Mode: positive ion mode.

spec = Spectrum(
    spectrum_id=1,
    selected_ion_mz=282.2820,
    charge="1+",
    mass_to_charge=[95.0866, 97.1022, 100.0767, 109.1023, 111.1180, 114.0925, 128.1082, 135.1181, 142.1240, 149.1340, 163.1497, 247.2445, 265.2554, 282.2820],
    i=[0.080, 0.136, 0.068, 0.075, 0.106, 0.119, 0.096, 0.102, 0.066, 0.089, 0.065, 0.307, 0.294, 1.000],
    ion=["C7H11+", "C7H13+", "C5H10NO+", "C8H13+", "C8H15+", "C6H12NO+", "C7H14NO+", "C10H15+", "C8H16NO+", "C11H17+", "", "C18H31+", "C18H33O+", "C18H36NO+ precursor"]
)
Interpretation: A weak lead: FA 18:1 amide, C18H35NO, [M+H]+. Confidence 0.50. Eluted at 4421 s.

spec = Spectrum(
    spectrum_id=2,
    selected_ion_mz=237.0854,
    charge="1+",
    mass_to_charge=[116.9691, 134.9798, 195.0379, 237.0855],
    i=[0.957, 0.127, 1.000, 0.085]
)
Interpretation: Likely calcium adduct ion: CaC8H21O3S+. Confidence 0.93. Eluted at 4421 s.

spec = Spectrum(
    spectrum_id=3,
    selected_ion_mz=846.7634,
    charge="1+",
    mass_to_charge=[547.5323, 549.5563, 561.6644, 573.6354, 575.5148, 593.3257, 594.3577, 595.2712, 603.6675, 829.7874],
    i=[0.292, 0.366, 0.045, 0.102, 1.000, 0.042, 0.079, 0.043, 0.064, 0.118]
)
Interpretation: Tentative composition C53H100NO6+. Class: Glycerolipids. Confidence 0.81. Eluted at 4426 s.

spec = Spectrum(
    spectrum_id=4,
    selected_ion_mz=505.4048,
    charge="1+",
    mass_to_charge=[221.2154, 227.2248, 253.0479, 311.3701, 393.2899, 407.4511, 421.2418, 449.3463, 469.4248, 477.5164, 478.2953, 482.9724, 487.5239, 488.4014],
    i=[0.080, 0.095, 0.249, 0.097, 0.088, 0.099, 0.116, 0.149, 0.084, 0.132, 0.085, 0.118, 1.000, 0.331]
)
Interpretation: Tentative composition C30H53N2O4+. Eluted at 4428 s.

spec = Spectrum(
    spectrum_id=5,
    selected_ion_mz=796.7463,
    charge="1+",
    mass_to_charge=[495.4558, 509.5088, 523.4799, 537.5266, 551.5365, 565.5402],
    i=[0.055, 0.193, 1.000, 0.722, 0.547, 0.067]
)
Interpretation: Composition C49H98NO6+; not identified further. A better scan would help confirm this. Eluted at 4430 s.

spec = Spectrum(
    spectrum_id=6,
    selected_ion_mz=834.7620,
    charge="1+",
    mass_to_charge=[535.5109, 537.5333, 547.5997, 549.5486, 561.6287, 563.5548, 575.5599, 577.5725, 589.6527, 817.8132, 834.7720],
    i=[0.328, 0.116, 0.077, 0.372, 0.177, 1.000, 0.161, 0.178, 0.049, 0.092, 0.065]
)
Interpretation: Tentative composition C52H100NO6+. A better scan would help confirm this. Eluted at 4433 s.

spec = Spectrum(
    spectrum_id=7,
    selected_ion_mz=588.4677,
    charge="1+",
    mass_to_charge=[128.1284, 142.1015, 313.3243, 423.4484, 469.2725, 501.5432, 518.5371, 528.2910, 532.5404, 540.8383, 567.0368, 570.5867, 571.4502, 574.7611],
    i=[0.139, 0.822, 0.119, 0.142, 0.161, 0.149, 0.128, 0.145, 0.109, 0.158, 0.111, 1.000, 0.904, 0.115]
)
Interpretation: Tentative composition C36H62NO5+. A better scan would help confirm this. Eluted at 4440 s.

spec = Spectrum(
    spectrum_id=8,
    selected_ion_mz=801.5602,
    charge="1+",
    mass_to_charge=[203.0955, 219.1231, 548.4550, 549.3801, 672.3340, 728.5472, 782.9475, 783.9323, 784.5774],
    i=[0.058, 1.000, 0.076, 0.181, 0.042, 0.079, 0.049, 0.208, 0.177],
    ion=["C10H11N4O+", "", "", "C39H49O2+", "", "", "", "", ""]
)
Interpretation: Likely Irganox 3114, CC(C)(C)c1cc(Cn2c(=O)n(Cc3cc(C(C)(C)C)c(O)c(C(C)(C)C)c3)c(=O)n(Cc3cc(C(C)(C)C)c(O)c(C(C)(C)C)c3)c2=O)cc(C(C)(C)C)c1O (C48H69N3O6, [M+NH4]+). A better scan would help confirm this. Confidence 0.71. Eluted at 4452 s.
Ranked candidates for C48H69N3O6 [M+NH4]+: Irganox 3114, CC(C)(C)c1cc(Cn2c(=O)n(Cc3cc(C(C)(C)C)c(O)c(C(C)(C)C)c3)c(=O)n(Cc3cc(C(C)(C)C)c(O)c(C(C)(C)C)c3)c2=O)cc(C(C)(C)C)c1O 0.71 | not listed 0.29

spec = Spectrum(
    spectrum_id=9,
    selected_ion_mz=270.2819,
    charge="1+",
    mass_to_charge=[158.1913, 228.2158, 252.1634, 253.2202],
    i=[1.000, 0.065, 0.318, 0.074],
    ion=["C10H24N+", "", "", ""]
)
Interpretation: Tentative composition C17H36NO+. Confidence 0.81. Eluted at 4470 s.

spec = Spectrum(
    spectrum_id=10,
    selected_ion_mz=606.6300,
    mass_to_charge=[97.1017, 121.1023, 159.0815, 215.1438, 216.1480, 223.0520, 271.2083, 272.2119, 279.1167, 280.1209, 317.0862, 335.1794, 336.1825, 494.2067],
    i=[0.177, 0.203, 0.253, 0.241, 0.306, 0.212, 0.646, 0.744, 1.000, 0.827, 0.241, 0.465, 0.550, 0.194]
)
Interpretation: Fragments with one fitting formula: 121.1023 C9H13+, 97.1017 C7H13+. Eluted at 4474 s.

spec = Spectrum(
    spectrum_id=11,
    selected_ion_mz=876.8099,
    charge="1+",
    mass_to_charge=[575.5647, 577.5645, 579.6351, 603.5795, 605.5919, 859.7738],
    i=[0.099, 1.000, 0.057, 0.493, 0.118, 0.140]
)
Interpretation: Tentative composition C55H106NO6+. Eluted at 4481 s.

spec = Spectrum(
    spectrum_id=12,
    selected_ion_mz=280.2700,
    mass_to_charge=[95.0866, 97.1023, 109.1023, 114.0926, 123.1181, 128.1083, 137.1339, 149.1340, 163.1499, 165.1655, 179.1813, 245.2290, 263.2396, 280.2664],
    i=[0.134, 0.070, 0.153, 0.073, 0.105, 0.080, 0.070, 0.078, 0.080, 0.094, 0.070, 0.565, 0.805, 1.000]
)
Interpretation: Unknown. Eluted at 4484 s.

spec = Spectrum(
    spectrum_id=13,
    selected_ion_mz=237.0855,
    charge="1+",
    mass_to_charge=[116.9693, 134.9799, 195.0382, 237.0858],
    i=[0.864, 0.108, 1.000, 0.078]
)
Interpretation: Likely calcium adduct ion: CaC8H21O3S+. Confidence 0.93. Eluted at 4486 s.

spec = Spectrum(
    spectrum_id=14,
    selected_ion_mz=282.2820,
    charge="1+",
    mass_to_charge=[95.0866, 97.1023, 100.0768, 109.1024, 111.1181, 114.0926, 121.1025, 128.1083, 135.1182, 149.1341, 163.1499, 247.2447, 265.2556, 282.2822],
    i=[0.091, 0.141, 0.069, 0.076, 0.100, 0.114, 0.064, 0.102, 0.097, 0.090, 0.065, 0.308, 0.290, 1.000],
    ion=["C7H11+", "C7H13+", "C5H10NO+", "C8H13+", "C8H15+", "C6H12NO+", "C9H13+", "C7H14NO+", "C10H15+", "C11H17+", "", "C18H31+", "C18H33O+", "C18H36NO+ precursor"]
)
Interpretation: A weak lead: FA 18:1 amide, C18H35NO, [M+H]+. Confidence 0.50. Eluted at 4487 s.

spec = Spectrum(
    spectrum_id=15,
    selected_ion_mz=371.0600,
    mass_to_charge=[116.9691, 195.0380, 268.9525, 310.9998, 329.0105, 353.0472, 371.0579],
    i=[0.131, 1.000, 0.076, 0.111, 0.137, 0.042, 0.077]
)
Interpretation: Reads as metal adduct ion. Confidence 0.78. Eluted at 4487 s.

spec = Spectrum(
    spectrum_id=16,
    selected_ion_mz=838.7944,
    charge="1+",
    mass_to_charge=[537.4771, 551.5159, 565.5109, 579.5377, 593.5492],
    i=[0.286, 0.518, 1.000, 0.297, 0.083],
    ion=["", "", "", "C37H71O4+", ""]
)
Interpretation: Composition C52H104NO6+; not identified further. Class: Glycerolipids. A better scan would help confirm this. Confidence 0.98. Eluted at 4492 s.

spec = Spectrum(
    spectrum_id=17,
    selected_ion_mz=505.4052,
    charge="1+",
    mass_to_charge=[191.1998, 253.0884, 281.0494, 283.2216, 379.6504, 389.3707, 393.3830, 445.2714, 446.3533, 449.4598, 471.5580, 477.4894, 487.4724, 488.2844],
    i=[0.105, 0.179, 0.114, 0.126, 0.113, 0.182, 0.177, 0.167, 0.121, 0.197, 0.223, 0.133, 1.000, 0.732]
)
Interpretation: Tentative composition C30H53N2O4+. A better scan would help confirm this. Eluted at 4495 s.

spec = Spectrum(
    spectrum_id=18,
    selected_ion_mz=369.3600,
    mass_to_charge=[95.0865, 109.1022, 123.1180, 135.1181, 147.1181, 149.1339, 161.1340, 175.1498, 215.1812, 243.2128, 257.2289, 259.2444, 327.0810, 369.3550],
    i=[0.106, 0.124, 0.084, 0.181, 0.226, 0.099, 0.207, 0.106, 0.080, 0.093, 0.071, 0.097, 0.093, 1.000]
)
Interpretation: Fragments with one fitting formula: 161.1340 C12H17+, 149.1339 C11H17+, 147.1181 C11H15+, 135.1181 C10H15+, 123.1180 C9H15+, 109.1022 C8H13+, 95.0865 C7H11+. Eluted at 4514 s.

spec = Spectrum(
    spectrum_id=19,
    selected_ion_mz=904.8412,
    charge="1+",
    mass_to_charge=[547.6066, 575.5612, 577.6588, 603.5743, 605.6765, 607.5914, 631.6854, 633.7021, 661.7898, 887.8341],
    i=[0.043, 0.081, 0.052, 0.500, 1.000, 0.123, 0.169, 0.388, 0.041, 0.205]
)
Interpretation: Tentative composition C57H110NO6+. Eluted at 4521 s.

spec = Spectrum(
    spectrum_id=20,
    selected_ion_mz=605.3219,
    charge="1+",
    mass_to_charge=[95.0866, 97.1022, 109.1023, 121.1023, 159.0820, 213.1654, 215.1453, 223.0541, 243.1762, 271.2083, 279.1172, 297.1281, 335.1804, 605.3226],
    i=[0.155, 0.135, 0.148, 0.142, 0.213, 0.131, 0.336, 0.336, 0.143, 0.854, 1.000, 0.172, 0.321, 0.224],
    ion=["C7H11+", "C7H13+", "C8H13+", "C9H13+", "C11H11O+", "C16H21+", "C15H19O+", "C11H12O3P+", "C17H23O+", "C19H27O+", "C15H20O3P+", "", "C19H28O3P+", "C33H51O6P2+ precursor"]
)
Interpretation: [M+H]+ of C33H50O6P2; probably Bis (2,4-di-tert-butylphenyl) pentaerythritol diphosphite, CC(C)(C)c1ccc(OP2OCC3(CO2)COP(Oc2ccc(C(C)(C)C)cc2C(C)(C)C)OC3)c(C(C)(C)C)c1 or a near isomer. Class: Benzene and substituted derivatives. Confidence 0.87. Eluted at 4522 s.
Ranked candidates for C33H50O6P2 [M+H]+: Bis (2,4-di-tert-butylphenyl) pentaerythritol diphosphite, CC(C)(C)c1ccc(OP2OCC3(CO2)COP(Oc2ccc(C(C)(C)C)cc2C(C)(C)C)OC3)c(C(C)(C)C)c1 0.37 | not listed 0.63

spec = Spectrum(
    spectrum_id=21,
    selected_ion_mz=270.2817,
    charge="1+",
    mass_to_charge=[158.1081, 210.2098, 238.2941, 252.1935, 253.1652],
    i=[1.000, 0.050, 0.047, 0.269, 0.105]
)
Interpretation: Tentative composition C17H36NO+. A better scan would help confirm this. Much of the strong signal is not assigned to this ion. Eluted at 4536 s.

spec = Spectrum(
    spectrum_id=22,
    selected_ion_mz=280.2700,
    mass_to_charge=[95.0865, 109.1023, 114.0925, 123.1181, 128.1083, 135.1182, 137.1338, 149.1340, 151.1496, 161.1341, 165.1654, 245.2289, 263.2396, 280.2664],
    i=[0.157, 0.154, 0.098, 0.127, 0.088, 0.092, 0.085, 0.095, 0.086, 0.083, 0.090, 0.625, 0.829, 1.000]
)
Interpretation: Unknown. Eluted at 4546 s.

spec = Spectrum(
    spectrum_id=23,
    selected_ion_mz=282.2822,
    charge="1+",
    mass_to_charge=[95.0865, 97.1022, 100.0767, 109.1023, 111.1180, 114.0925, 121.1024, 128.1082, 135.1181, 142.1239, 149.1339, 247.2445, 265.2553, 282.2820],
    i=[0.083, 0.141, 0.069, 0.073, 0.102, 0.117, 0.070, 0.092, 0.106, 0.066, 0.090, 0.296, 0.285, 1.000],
    ion=["C7H11+", "C7H13+", "C5H10NO+", "C8H13+", "C8H15+", "C6H12NO+", "C9H13+", "C7H14NO+", "C10H15+", "C8H16NO+", "C11H17+", "C18H31+", "C18H33O+", "C18H36NO+ precursor"]
)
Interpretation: A weak lead: FA 18:1 amide, C18H35NO, [M+H]+. Confidence 0.53. Eluted at 4553 s.

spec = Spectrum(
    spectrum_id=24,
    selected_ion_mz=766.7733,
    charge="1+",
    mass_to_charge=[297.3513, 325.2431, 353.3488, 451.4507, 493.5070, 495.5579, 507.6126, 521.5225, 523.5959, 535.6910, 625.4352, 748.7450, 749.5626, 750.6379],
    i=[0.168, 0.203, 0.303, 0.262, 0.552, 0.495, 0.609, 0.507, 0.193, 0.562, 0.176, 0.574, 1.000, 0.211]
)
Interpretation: Tentative composition C49H100NO4+. A better scan would help confirm this. Eluted at 4563 s.

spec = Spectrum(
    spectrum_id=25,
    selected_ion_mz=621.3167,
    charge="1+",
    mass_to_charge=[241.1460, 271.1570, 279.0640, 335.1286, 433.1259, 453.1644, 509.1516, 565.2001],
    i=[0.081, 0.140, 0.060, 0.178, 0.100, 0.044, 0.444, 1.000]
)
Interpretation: Composition C33H51O7P2+; not identified further. A better scan would help confirm this. Much of the strong signal is not assigned to this ion. Eluted at 4568 s.

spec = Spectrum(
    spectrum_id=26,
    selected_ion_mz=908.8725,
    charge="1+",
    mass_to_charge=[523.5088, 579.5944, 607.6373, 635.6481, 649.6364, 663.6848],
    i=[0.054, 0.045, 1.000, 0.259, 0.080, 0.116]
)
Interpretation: Tentative composition C57H114NO6+. Eluted at 4571 s.

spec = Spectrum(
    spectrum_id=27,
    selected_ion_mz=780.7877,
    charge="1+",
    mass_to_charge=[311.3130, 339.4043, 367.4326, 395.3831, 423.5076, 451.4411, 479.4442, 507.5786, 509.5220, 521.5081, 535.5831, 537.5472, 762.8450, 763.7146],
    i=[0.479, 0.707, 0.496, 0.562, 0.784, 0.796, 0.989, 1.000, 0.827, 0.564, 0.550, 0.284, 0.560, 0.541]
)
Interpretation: Tentative composition C50H102NO4+. A better scan would help confirm this. Eluted at 4575 s.

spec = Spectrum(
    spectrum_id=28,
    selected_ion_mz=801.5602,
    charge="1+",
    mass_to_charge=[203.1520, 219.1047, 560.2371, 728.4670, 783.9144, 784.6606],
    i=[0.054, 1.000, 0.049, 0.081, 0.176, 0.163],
    ion=["C8H19N4O2+", "C13H15O3+", "", "C44H62N3O6+", "", ""]
)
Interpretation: Tentatively Irganox 3114, CC(C)(C)c1cc(Cn2c(=O)n(Cc3cc(C(C)(C)C)c(O)c(C(C)(C)C)c3)c(=O)n(Cc3cc(C(C)(C)C)c(O)c(C(C)(C)C)c3)c2=O)cc(C(C)(C)C)c1O (C48H69N3O6, [M+NH4]+). A better scan would help confirm this. Confidence 0.67. Eluted at 4585 s.
Ranked candidates for C48H69N3O6 [M+NH4]+: Irganox 3114, CC(C)(C)c1cc(Cn2c(=O)n(Cc3cc(C(C)(C)C)c(O)c(C(C)(C)C)c3)c(=O)n(Cc3cc(C(C)(C)C)c(O)c(C(C)(C)C)c3)c2=O)cc(C(C)(C)C)c1O 0.67 | not listed 0.33

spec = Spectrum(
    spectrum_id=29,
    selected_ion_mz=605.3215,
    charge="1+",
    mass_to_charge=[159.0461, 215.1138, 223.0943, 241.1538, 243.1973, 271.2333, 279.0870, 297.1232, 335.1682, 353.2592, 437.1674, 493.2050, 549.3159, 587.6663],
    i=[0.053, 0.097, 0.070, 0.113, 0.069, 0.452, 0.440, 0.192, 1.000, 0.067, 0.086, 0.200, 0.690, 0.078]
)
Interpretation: Composition C33H51O6P2+; not identified further. A better scan would help confirm this. Eluted at 4590 s.

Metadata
Organism or sample type: Mus musculus
MS platform: LTQ Orbitrap Velos
Study design: Lipidomics of mouse dendritic cells infected with wild-type West Nile virus (NY strain), compared with mock-inoculated and untreated cells. Cells were sampled over a time course from 0 to 24 hours with two biological replicates per condition.
Preparation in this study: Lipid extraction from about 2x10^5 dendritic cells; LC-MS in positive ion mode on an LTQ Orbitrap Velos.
This injection: material: dendritic cells; time: 4 h; method: lipidomics, positive mode, LTQ Orbitrap Velos; treatment: West Nile virus wild type (WNV-NY)
Dataset: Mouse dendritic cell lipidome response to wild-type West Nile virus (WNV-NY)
